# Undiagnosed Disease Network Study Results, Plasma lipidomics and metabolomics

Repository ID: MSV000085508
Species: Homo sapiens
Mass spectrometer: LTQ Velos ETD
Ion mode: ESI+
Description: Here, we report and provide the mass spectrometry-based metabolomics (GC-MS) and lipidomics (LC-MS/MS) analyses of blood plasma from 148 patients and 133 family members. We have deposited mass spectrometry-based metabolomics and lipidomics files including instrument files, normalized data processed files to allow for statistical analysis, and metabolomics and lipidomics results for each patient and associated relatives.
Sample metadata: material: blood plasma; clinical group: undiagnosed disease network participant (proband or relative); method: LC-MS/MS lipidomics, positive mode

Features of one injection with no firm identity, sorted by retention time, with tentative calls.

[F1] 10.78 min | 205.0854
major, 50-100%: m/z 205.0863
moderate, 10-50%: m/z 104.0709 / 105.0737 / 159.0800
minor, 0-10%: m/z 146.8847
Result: Ion C12H13O3+, likely [M+H]+ of C12H12O3; structure open.

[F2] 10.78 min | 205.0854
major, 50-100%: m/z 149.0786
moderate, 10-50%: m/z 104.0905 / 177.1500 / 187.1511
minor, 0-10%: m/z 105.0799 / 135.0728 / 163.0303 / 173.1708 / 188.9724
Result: Ion formula probably C12H13O3+. A better scan would help confirm this. Some main peaks are unassigned, so the spectrum may be mixed.

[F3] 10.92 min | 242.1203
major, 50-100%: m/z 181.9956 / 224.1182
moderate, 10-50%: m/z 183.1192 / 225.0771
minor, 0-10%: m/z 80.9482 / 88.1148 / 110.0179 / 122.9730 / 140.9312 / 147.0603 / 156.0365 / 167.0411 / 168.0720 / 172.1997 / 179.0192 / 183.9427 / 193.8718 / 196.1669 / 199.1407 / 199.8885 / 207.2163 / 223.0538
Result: Ion formula probably C12H20NO2S+. A better scan would help confirm this. Some main peaks are unassigned, so the spectrum may be mixed.

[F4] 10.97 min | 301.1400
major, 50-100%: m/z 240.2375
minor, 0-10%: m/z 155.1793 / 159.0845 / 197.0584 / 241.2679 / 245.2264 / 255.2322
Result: Ion formula probably C16H22NaO4+. A better scan would help confirm this.

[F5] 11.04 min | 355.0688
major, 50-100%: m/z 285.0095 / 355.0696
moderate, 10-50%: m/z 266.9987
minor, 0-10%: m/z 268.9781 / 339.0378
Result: Likely siloxane background ion. Estimated probability 0.95.

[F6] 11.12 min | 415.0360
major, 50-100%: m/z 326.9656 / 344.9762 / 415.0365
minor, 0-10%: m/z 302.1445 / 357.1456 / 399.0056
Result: Likely inorganic or metal-containing ion. Estimated probability 0.80.

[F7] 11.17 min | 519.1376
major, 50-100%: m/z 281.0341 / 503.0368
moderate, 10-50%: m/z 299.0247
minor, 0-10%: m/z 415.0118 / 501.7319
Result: Likely siloxane background ion. A better scan would help confirm this. Estimated probability 0.93.

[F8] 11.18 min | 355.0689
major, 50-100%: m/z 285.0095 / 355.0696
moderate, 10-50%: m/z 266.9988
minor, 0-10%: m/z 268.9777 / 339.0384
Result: Likely siloxane background ion. Estimated probability 0.95.

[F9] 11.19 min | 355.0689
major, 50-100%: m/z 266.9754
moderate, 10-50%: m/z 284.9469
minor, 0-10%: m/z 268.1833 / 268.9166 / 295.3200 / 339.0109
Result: Likely inorganic or metal-containing ion. Estimated probability 0.65.

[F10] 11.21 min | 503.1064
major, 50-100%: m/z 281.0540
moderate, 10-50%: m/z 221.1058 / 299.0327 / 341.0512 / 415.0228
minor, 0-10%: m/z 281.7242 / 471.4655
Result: Ion formula probably C19H22Cl2N8NaO3+. A better scan would help confirm this. Estimated probability 0.68.
Fragment ions: m/z 341.0512 C13H11ClN6NaO2+

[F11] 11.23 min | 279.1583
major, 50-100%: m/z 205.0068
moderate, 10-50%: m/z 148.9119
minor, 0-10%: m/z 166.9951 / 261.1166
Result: Ion formula probably C16H23O4+. Some main peaks are unassigned, so the spectrum may be mixed.

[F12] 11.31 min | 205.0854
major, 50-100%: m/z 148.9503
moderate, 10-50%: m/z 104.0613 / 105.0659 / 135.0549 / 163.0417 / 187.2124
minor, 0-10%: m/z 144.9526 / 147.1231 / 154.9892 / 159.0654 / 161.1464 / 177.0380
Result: Ion formula probably C12H13O3+. A better scan would help confirm this. Some main peaks are unassigned, so the spectrum may be mixed.

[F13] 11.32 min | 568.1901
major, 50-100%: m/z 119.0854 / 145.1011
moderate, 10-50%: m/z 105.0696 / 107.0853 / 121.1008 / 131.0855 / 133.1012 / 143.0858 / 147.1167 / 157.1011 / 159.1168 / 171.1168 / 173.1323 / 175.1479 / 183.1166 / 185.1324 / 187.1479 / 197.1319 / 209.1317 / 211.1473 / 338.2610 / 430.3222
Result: Fragments with one fitting formula: 173.1323 C13H17+, 171.1168 C13H15+, 159.1168 C12H15+, 157.1011 C12H13+, 147.1167 C11H15+, 145.1011 C11H13+, 143.0858 C11H11+, 133.1012 C10H13+, 131.0855 C10H11+, 121.1008 C9H13+, 119.0854 C9H11+, 107.0853 C8H11+, 105.0696 C8H9+. No confident formula. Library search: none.

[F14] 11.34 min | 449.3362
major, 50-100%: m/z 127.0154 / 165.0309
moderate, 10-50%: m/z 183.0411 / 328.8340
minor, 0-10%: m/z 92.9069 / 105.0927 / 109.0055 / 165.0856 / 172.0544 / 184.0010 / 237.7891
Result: Ion formula probably C26H45N2O4+. A better scan would help confirm this.

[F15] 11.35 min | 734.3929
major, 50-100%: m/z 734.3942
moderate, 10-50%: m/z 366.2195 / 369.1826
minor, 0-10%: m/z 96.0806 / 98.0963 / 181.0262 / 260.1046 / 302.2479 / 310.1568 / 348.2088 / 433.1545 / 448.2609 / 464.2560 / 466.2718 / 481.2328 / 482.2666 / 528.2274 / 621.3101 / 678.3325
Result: Precursor loses C4H8 to 678.3325. Fragments with one fitting formula: 96.0806 C6H10N+. Tentative formulas, best first: C39H62NO8P2+ (100% of fragment height). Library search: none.
